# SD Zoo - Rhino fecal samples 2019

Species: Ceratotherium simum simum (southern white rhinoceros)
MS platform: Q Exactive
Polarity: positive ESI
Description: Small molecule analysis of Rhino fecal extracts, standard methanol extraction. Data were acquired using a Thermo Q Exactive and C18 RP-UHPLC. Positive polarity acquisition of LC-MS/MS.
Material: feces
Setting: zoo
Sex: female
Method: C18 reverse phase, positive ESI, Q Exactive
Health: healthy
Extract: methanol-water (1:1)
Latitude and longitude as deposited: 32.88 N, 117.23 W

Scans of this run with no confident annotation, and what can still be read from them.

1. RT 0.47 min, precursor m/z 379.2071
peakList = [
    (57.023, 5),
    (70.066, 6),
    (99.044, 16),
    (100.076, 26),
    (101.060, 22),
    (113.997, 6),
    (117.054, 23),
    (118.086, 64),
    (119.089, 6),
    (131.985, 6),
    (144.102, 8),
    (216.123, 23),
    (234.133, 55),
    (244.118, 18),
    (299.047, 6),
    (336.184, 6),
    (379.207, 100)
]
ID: Ion C16H31N2O8+, likely [M+H]+ of C16H30N2O8; structure open. Confidence 0.86.
Fragment ions: 70.066 = C4H8N+; 99.044 = C5H7O2+; 100.076 = C5H10NO+; 101.060 = C5H9O2+; 117.054 = C5H9O3+; 118.086 = C5H12NO2+; 144.102 = C7H14NO2+; 216.123 = C10H18NO4+ loss of C6H13NO4; 234.133 = C10H20NO5+ loss of C6H11NO3; 244.118 = C11H18NO5+ loss of C5H13NO3; 379.207 = C16H31N2O8+ precursor

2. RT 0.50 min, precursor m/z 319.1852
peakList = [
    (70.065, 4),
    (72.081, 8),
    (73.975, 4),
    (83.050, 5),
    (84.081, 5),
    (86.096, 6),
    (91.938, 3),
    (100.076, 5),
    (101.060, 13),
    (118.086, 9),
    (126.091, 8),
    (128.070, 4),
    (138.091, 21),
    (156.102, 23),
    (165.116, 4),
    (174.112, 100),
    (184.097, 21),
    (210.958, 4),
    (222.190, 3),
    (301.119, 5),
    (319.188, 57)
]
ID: Low-mass fragments fit 174.112 C8H16NO3+, 156.102 C8H14NO2+, 138.091 C8H12NO+, 126.091 C7H12NO+, 118.086 C5H12NO2+, 101.060 C5H9O2+, 86.096 C5H12N+, 84.081 C5H10N+, 72.081 C4H10N+. Tentative formulas, best first: C14H27N2O6+ (score 0.13, explains 77%). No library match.

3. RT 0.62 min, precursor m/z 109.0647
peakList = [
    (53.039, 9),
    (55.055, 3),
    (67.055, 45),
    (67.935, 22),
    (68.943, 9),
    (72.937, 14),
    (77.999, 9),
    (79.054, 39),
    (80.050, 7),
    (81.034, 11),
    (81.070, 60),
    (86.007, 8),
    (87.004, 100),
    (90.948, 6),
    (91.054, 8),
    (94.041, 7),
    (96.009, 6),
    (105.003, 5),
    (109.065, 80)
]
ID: Composition C7H9O+; not identified further. Confidence 1.00.
Fragment ions: 53.039 = C4H5+ loss of C3H4O; 67.055 = C5H7+ loss of C2H2O; 79.054 = C6H7+ loss of CH2O; 81.034 = C5H5O+ loss of C2H4; 81.070 = C6H9+ loss of CO; 91.054 = C7H7+ loss of H2O; 109.065 = C7H9O+ precursor

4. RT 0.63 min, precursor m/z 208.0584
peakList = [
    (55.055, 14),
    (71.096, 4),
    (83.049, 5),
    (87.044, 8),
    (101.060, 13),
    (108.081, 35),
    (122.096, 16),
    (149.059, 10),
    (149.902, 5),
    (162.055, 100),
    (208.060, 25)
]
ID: Ion C10H10NO4+, likely [M+H]+ of C10H9NO4; structure open. Confidence 0.70.
Fragment ions: 55.055 = C4H7+ loss of C6H3NO4; 83.049 = C5H7O+ loss of C5H3NO3; 87.044 = C4H7O2+ loss of C6H3NO2; 108.081 = C7H10N+ loss of C3O4; 149.059 = C9H9O2+ loss of CHNO2; 162.055 = C9H8NO2+ loss of CH2O2; 208.060 = C10H10NO4+ precursor

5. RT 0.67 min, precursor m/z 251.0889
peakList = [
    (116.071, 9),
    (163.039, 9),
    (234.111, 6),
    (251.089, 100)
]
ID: Tentative composition C11H16NaO5+. This ion alone may not settle the call.

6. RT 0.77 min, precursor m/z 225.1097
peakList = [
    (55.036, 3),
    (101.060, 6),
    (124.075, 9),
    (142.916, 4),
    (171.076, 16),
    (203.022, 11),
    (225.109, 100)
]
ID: Low-mass fragments fit 171.076 C7H11N2O3+, 101.060 C5H9O2+. No formula scored well. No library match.

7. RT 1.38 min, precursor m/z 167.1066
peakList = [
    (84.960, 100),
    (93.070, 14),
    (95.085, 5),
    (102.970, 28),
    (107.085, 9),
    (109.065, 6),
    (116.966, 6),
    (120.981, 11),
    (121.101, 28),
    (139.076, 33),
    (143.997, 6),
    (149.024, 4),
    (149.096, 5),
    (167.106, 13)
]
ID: Composition C10H15O2+; not identified further. Much of the strong signal is not assigned to this ion.

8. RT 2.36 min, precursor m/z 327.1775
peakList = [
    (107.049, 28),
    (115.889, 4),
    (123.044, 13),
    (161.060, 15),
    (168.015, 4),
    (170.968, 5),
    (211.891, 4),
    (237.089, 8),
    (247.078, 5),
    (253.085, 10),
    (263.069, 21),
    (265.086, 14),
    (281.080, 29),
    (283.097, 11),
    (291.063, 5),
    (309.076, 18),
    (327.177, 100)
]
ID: Low-mass fragments fit 123.044 C7H7O2+, 107.049 C7H7O+. No formula scored well. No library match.

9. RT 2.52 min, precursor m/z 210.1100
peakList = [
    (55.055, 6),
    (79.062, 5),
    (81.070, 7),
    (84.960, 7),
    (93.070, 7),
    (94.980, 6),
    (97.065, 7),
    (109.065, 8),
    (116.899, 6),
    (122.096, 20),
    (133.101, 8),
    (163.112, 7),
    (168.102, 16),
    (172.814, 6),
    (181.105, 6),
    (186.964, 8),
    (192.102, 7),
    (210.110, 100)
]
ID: Low-mass fragments fit 97.065 C6H9O+, 81.070 C6H9+, 55.055 C4H7+. No formula scored well. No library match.

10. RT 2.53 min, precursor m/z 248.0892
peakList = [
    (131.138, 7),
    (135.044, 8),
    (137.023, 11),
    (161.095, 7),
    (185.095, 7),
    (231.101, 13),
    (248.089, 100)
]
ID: Tentative composition C11H15NNaO4+. This ion alone may not settle the call.

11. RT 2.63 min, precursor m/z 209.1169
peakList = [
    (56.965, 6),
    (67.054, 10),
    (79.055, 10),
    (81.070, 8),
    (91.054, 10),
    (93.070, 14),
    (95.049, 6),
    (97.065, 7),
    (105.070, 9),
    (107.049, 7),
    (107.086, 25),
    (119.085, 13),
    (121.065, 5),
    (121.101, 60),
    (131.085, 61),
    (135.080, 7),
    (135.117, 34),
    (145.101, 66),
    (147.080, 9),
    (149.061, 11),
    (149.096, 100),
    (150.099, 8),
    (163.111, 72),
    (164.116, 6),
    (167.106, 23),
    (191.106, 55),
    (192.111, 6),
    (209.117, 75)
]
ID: Tentatively 12-hydroxyjasmonic acid, O=C(O)CC1CCC(=O)C1CC=CCCO or a related isomer (C12H18O4, [M+H-H2O]+). Confidence 0.63.
Structure candidates for C12H18O4 [M+H-H2O]+, most likely first: 12-hydroxyjasmonic acid, O=C(O)CC1CCC(=O)C1CC=CCCO 0.22; 4'-hydroxyjasmonic acid, CC(O)C=CCC1C(=O)CCC1CC(=O)O 0.06; not listed 0.72
Fragment ions: 67.054 = C5H7+ loss of C7H10O3; 79.055 = C6H7+ loss of C6H10O3; 81.070 = C6H9+ loss of C6H8O3; 91.054 = C7H7+ loss of C5H10O3; 93.070 = C7H9+ loss of C5H8O3; 95.049 = C6H7O+ loss of C6H10O2; 97.065 = C6H9O+ loss of C6H8O2; 105.070 = C8H9+ loss of C4H8O3; 107.049 = C7H7O+ loss of C5H10O2; 107.086 = C8H11+ loss of C4H6O3; 119.085 = C9H11+ loss of C3H6O3; 121.065 = C8H9O+ loss of C4H8O2; 121.101 = C9H13+ loss of C3H4O3; 131.085 = C10H11+ loss of C2H6O3; 135.080 = C9H11O+ loss of C3H6O2; 135.117 = C10H15+ loss of C2H2O3; 145.101 = C11H13+ loss of CH2O2 + H2O; 147.080 = C10H11O+ loss of C2H6O2; 149.061 = C9H9O2+ loss of C3H8O; 149.096 = C10H13O+ loss of C2H4O2; 163.111 = C11H15O+ loss of CH2O2; 167.106 = C10H15O2+ loss of C2H2O; 191.106 = C12H15O2+ loss of H2O; 209.117 = C12H17O3+ precursor

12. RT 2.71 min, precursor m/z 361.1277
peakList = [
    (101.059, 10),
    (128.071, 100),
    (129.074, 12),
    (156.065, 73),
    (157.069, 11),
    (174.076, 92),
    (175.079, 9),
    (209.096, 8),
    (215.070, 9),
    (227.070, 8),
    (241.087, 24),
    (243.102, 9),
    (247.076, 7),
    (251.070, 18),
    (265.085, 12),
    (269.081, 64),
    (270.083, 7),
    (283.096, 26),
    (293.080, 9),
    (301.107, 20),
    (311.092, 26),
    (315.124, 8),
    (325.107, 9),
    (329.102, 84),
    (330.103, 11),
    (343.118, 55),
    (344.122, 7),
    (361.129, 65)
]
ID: Tentative composition C19H21O7+. Confidence 0.56.
Fragment ions: 101.059 = C5H9O2+; 209.096 = C15H13O+ loss of C4H8O6; 215.070 = C13H11O3+ loss of C6H10O4; 227.070 = C14H11O3+ loss of C5H10O4; 241.087 = C15H13O3+ loss of C4H8O4; 243.102 = C15H15O3+ loss of C4H6O4; 247.076 = C17H11O2+ loss of C2H10O5; 251.070 = C16H11O3+ loss of C3H10O4; 265.085 = C17H13O3+ loss of C2H8O4; 269.081 = C16H13O4+ loss of C3H8O3; 283.096 = C17H15O4+ loss of C2H6O3; 293.080 = C18H13O4+ loss of CH8O3; 301.107 = C17H17O5+ loss of C2H4O2; 311.092 = C18H15O5+ loss of CH6O2; 325.107 = C19H17O5+ loss of 2 H2O; 329.102 = C18H17O6+ loss of CH4O; 343.118 = C19H19O6+ loss of H2O; 361.129 = C19H21O7+ precursor

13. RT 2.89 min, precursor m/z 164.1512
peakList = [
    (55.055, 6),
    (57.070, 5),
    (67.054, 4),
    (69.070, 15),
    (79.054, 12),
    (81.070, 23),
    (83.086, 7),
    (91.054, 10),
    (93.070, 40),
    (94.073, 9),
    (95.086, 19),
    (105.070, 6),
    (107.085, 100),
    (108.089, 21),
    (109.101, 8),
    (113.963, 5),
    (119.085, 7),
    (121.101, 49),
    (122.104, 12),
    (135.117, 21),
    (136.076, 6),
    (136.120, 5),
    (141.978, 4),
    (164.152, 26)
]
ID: Composition C12H19+; not identified further. What was isolated is the M+1 isotope of that ion. Confidence 0.98.

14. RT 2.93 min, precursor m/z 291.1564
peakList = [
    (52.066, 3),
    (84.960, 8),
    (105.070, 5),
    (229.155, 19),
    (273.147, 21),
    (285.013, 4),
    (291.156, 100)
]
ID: Ion C15H24NaO4+, likely [M+Na]+ of C15H24O4; structure open.

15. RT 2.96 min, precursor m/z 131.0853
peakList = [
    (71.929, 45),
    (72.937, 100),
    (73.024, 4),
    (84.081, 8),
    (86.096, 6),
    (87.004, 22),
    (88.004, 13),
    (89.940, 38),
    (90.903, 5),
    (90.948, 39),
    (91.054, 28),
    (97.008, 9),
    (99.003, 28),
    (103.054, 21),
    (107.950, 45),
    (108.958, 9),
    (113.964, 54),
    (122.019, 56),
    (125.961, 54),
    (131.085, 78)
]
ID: Tentative composition C10H11+. Much of the strong signal is not assigned to this ion.

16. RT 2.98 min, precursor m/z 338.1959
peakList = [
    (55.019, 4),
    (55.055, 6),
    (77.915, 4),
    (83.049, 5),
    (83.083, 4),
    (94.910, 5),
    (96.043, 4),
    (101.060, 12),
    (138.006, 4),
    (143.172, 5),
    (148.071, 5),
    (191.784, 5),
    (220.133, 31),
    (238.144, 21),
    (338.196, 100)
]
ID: Tentative composition C18H28NO5+. This scan alone may not settle the call. Confidence 0.85.
Structure candidates for C18H27NO5 [M+H]+, most likely first: Neosarranicine, CC=C(C)C(=O)OC1CCN2CCC(COC(=O)C(=CC)CO)C12 0.10; 3,6-tigloyloxy-7-hydroxytropane, CC=C(C)C(=O)OC1CC2C(O)C(OC(=O)C(C)=CC)C(C1)N2C 0.04; not listed 0.86
Fragment ions: 55.019 = C3H3O+; 55.055 = C4H7+; 83.049 = C5H7O+; 101.060 = C5H9O2+; 220.133 = C13H18NO2+ loss of C5H10O3; 238.144 = C13H20NO3+ loss of C5H8O2; 338.196 = C18H28NO5+ precursor

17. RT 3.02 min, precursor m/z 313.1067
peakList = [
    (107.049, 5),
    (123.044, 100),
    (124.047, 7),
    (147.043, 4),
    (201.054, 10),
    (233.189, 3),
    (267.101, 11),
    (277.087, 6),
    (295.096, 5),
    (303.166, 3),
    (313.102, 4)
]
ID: Ion C18H17O5+, likely [M+H]+ of C18H16O5; structure open. This scan alone may not settle the call. Confidence 0.80.
Fragment ions: 107.049 = C7H7O+; 123.044 = C7H7O2+ loss of C11H10O3; 201.054 = C12H9O3+ loss of C6H8O2; 267.101 = C17H15O3+ loss of CH2O2; 277.087 = C18H13O3+ loss of 2 H2O; 295.096 = C18H15O4+ loss of H2O

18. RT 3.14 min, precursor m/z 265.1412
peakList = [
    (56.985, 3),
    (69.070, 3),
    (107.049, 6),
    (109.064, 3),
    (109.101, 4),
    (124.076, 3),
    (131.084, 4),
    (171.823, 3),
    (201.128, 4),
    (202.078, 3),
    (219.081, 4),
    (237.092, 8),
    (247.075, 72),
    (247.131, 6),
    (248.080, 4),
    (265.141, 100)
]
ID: Low-mass fragments fit 109.101 C8H13+. No formula scored well. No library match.

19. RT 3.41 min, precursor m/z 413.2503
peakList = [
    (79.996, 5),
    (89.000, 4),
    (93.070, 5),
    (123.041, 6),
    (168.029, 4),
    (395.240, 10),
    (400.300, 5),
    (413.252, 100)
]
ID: Tentative composition C20H38NaO7+. Confidence 0.53.
Structure candidates for C20H38O7 [M+Na]+, most likely first: Bis[6-(3,4,7-trihydroxy-3, 7-dimethyloctenyl) ether, C=CC(C)(O)C(O)CC(OC(CC(O)C(C)(O)C=C)C(C)(C)O)C(C)(C)O 0.12; not listed 0.88
Fragment ions: 93.070 = C7H9+; 123.041 = C5H8NaO2+; 395.240 = C20H36NaO6+ loss of H2O; 413.252 = C20H38NaO7+ precursor
